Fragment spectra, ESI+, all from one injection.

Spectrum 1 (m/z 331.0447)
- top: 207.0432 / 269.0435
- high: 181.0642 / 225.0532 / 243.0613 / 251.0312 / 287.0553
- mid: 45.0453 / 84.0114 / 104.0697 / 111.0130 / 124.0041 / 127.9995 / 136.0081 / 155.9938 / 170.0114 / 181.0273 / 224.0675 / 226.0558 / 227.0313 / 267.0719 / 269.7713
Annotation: Probably not a sample metabolite as such: calcium adduct ion, CaC10H15N2O8+. Retention 62.2 min.

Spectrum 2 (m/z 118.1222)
- top: 58.0653 [C3H8N+ loss of C3H8O] / 59.0732
- high: 44.0501 [C2H6N+ loss of C4H10O] / 72.0809 [C4H10N+ loss of C2H6O]
- mid: 45.0344 [C2H5O+ loss of C4H11N] / 74.0956 [C4H12N+ loss of C2H4O] / 100.1120 [C6H14N+ loss of H2O] / 118.1214 [precursor]
- low: 43.0426 / 46.0651
Annotation: Likely N,N-Diethylethanolamine, CCN(CC)CCO (C6H15NO, [M+H]+). Class: Organonitrogen compounds. Retention 62.5 min.
Ranked candidates for C6H15NO [M+H]+: N,N-Diethylethanolamine, CCN(CC)CCO: 0.80 | not listed: 0.20

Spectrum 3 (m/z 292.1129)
- top: 132.0650 [C5H10NO3+] / 160.0598 [C6H10NO4+]
- mid: 74.0599 [C3H8NO+] / 86.0600 [C4H8NO+] / 88.0389 [C3H6NO2+] / 102.0550 [C4H8NO2+] / 114.0543 [C5H8NO2+]
- low: 56.0499 / 60.0445 [C2H6NO+] / 104.0688 / 159.0750 / 247.0918
Annotation: Tentatively NC(=O)CN(CCN(CC(=O)O)CC(=O)O)CC(=O)O (C10H17N3O7, [M+H]+). Class: Carboxylic acids and derivatives. Retention 62.5 min.
Ranked candidates for C10H17N3O7 [M+H]+: NC(=O)CN(CCN(CC(=O)O)CC(=O)O)CC(=O)O: 0.69 | not listed: 0.31

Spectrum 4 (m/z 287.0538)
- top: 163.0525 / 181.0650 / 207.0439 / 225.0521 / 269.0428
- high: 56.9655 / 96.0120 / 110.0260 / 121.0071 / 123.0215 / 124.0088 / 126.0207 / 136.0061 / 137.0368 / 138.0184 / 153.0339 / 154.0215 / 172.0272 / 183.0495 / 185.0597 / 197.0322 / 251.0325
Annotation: Ion formula probably C15H11O6+. A better scan would help confirm this. Some main peaks are unassigned, so the spectrum may be mixed. Retention 62.6 min.

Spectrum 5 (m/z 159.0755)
- top: 56.0501 [C3H6N+] / 129.0654 [C5H9N2O2+ loss of CH2O]
- high: 42.0348 [C2H4N+] / 44.0504 [C2H6N+] / 84.0679 / 86.0601 [C4H8NO+ loss of C2H3NO2] / 88.0396 [C3H6NO2+ loss of C3H5NO] / 102.0539 [C4H8NO2+ loss of C2H3NO]
- mid: 43.0554 [C3H7+] / 45.0327 [C2H5O+] / 58.0288 [C2H4NO+] / 59.0134 [C2H3O2+] / 60.0448 [C2H6NO+ loss of C4H5NO2] / 72.0440 [C3H6NO+ loss of C3H5NO2] / 73.0760 [C3H9N2+ loss of C3H2O3] / 74.0615 / 101.0719 [C4H9N2O+ loss of C2H2O2] / 104.0723 / 119.0834 / 132.0649 [C5H10NO3+ loss of HCN] / 144.0912
- low: 114.0557 [C5H8NO2+ loss of CH3NO]
Annotation: C6H11N2O3+; most likely C6H10N2O3 as [M+H]+. No structure assigned. Retention 62.6 min.

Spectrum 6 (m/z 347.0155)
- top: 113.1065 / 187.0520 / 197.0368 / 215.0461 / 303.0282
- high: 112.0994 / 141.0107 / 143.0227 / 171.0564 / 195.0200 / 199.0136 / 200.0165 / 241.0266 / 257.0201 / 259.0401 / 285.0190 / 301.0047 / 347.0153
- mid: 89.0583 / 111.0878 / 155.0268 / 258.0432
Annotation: Mass differences fit CO2 to 303.0282. Fragments with one fitting formula: 113.1065 C6H13N2+. Retention 62.6 min.

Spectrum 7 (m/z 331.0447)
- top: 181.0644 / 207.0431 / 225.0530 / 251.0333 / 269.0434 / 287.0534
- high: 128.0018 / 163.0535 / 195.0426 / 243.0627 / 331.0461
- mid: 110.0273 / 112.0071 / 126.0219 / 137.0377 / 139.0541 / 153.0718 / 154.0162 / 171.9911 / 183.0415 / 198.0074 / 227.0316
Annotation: Probably not a sample metabolite as such: calcium adduct ion, CaC10H15N2O8+. Retention 62.7 min.

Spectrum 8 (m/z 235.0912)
- top: 56.0500 [C3H6N+] / 102.0548 [C4H8NO2+]
- high: 132.0653 [C5H10NO3+] / 160.0598 [C6H10NO4+ loss of C2H5NO2]
- mid: 60.0439 [C2H6NO+] / 74.0597 [C3H8NO+] / 86.0602 [C4H8NO+] / 143.0820 [C6H11N2O2+ loss of C2H4O4] / 189.0853
- low: 42.0338 [C2H4N+] / 57.0528 / 58.0639 / 59.0730 / 70.0646 / 88.0386 [C3H6NO2+] / 114.0541
Annotation: Tentatively Ethylenediaminetriacetic acid, O=C(O)CNCCN(CC(=O)O)CC(=O)O (C8H14N2O6, [M+H]+). Class: Carboxylic acids and derivatives. Retention 62.9 min.
Ranked candidates for C8H14N2O6 [M+H]+: Ethylenediaminetriacetic acid, O=C(O)CNCCN(CC(=O)O)CC(=O)O: 0.70 | not listed: 0.30

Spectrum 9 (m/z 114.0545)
- top: 56.0499 [C3H6N+ loss of C2H2O2]
- high: 58.0292 [C2H4NO+ loss of C3H4O]
- mid: 42.0341 [C2H4N+ loss of C3H4O2] / 59.0127 [C2H3O2+ loss of C3H5N] / 68.0498 [C4H6N+ loss of CH2O2] / 69.0576 / 86.0601 [C4H8NO+ loss of CO]
- low: 41.0395 / 42.0462 / 44.0503 / 55.0412 / 71.0681
Annotation: C5H8NO2+; most likely C5H7NO2 as [M+H]+. No structure assigned. Retention 62.9 min.
Ranked candidates for C5H7NO2 [M+H]+: N-Methylsuccinimide, CN1C(=O)CCC1=O: 0.18 | 2-ethylidene-1,3-oxazolidin-4-one, CC=C1NC(=O)CO1: 0.03 | not listed: 0.79

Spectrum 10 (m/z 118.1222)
- top: 58.0651 [C3H8N+ loss of C3H8O] / 59.0731
- high: 44.0502 [C2H6N+ loss of C4H10O] / 72.0808 [C4H10N+ loss of C2H6O]
- mid: 45.0335 [C2H5O+ loss of C4H11N] / 46.0656 [C2H8N+ loss of C4H8O] / 74.0965 [C4H12N+ loss of C2H4O] / 100.1115 [C6H14N+ loss of H2O] / 118.1226 [precursor]
Annotation: Likely N,N-Diethylethanolamine, CCN(CC)CCO (C6H15NO, [M+H]+). Class: Organonitrogen compounds. Retention 63.0 min.
Ranked candidates for C6H15NO [M+H]+: N,N-Diethylethanolamine, CCN(CC)CCO: 0.80 | not listed: 0.20

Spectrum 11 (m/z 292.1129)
- top: 132.0652 [C5H10NO3+] / 160.0599 [C6H10NO4+]
- mid: 74.0600 [C3H8NO+] / 86.0602 [C4H8NO+] / 88.0393 [C3H6NO2+] / 114.0546 [C5H8NO2+]
- low: 56.0496 / 60.0446 / 102.0547 / 159.0760
Annotation: Tentatively NC(=O)CN(CCN(CC(=O)O)CC(=O)O)CC(=O)O (C10H17N3O7, [M+H]+). Class: Carboxylic acids and derivatives. Retention 63.1 min.
Ranked candidates for C10H17N3O7 [M+H]+: NC(=O)CN(CCN(CC(=O)O)CC(=O)O)CC(=O)O: 0.69 | not listed: 0.31

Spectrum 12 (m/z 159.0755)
- top: 56.0499 [C3H6N+] / 129.0662 [C5H9N2O2+ loss of CH2O]
- high: 86.0600 [C4H8NO+ loss of C2H3NO2]
- mid: 45.0337 [C2H5O+] / 58.0292 [C2H4NO+] / 60.0432 [C2H6NO+ loss of C4H5NO2] / 73.0762 [C3H9N2+ loss of C3H2O3] / 74.0598 [C3H8NO+ loss of C3H3NO2] / 84.0673 / 88.0388 [C3H6NO2+ loss of C3H5NO] / 96.0438 [C5H6NO+ loss of CH5NO2] / 102.0567 / 103.0594 / 114.0539 [C5H8NO2+ loss of CH3NO] / 132.0639
- low: 55.0410 / 58.0652 [C3H8N+] / 72.0437 [C3H6NO+ loss of C3H5NO2] / 85.0774 / 105.0673 / 115.0492 / 127.0464
Annotation: C6H11N2O3+; most likely C6H10N2O3 as [M+H]+. No structure assigned. Retention 63.2 min.

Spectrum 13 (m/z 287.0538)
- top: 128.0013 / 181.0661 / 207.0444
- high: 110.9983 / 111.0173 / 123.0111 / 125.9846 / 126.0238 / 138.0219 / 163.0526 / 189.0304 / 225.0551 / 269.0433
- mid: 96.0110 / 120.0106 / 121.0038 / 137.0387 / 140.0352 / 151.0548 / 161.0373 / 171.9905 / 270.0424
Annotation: Composition C15H11O6+; not identified further. A better scan would help confirm this. Retention 63.2 min.

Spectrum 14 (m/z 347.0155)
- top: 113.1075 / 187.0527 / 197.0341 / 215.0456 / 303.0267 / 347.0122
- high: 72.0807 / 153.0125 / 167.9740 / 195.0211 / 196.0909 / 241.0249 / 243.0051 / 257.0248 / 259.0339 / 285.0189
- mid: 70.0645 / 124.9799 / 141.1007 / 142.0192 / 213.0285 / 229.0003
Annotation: Mass differences fit CO2 to 303.0267. Fragments with one fitting formula: 113.1075 C6H13N2+, 72.0807 C4H10N+, 70.0645 C4H8N+. Retention 63.2 min.

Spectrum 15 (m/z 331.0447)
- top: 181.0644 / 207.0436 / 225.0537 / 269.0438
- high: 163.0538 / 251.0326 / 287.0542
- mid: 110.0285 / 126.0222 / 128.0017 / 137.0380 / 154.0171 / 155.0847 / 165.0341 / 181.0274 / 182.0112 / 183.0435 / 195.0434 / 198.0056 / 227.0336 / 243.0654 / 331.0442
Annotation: Probably not a sample metabolite as such: calcium adduct ion, CaC10H15N2O8+. Retention 63.3 min.

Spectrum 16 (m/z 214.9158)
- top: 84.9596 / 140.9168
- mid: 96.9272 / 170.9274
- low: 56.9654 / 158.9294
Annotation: Reads as inorganic or metal-containing ion. Retention 63.5 min.

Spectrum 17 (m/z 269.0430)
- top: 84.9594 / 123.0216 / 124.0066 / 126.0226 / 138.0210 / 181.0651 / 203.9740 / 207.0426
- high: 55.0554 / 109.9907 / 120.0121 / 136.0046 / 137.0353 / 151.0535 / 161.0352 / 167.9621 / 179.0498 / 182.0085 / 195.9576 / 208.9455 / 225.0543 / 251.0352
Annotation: Probably not a sample metabolite as such: calcium adduct ion, CaC9H13N2O5+. Retention 63.5 min.

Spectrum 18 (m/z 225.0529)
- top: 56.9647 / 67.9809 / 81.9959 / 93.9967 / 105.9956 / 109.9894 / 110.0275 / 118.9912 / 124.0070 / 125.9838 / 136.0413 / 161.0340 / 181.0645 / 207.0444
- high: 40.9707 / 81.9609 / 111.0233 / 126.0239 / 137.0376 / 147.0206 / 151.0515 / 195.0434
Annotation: Probably not a sample metabolite as such: calcium adduct ion, CaC8H13N2O3+. A better scan would help confirm this. Retention 63.6 min.

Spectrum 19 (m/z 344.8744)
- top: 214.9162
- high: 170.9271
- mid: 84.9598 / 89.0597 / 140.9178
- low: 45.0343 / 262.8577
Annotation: Reads as inorganic or metal-containing ion. Retention 63.7 min.

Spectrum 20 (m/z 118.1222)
- top: 58.0654 [C3H8N+ loss of C3H8O] / 59.0734
- high: 44.0502 [C2H6N+ loss of C4H10O] / 72.0805 [C4H10N+ loss of C2H6O]
- mid: 45.0337 [C2H5O+ loss of C4H11N] / 46.0660 [C2H8N+ loss of C4H8O] / 74.0959 [C4H12N+ loss of C2H4O] / 100.1117 [C6H14N+ loss of H2O] / 118.1226 [precursor]
- low: 70.0621
Annotation: Likely N,N-Diethylethanolamine, CCN(CC)CCO (C6H15NO, [M+H]+). Class: Organonitrogen compounds. Retention 63.7 min.
Ranked candidates for C6H15NO [M+H]+: N,N-Diethylethanolamine, CCN(CC)CCO: 0.80 | not listed: 0.20

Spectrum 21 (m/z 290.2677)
- top: 290.2678 [precursor]
- high: 88.0758 [C4H10NO+] / 242.2454
- mid: 43.0542 [C3H7+] / 57.0696 [C4H9+] / 58.0659 [C3H8N+] / 71.0846 [C5H11+] / 85.0996 / 100.1105 / 118.0862 [C5H12NO2+] / 172.9491 / 272.2596 [C16H34NO2+ loss of H2O]
- low: 100.9994 / 122.0768 / 216.9882
Annotation: Composition C16H36NO3+; not identified further. Class: Organonitrogen compounds. Retention 63.8 min.
Ranked candidates for C16H35NO3 [M+H]+: N,N-bis(2-hydroxyethyl)dodecan-1-amine oxide, CCCCCCCCCCCC[N+]([O-])(CCO)CCO: 0.52 | not listed: 0.48

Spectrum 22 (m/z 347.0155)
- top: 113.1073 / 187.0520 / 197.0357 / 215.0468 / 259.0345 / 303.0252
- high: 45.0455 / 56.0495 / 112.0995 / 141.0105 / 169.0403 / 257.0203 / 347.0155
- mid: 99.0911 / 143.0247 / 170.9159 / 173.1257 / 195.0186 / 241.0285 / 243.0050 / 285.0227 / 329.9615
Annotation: Mass differences fit CO2 to 303.0252. Fragments with one fitting formula: 113.1073 C6H13N2+, 99.0911 C5H11N2+, 56.0495 C3H6N+. Retention 63.8 min.

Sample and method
Source: Homo sapiens
Acquired on: 6545 Q-TOF LC/MS
Dose: 12 uL injection
Data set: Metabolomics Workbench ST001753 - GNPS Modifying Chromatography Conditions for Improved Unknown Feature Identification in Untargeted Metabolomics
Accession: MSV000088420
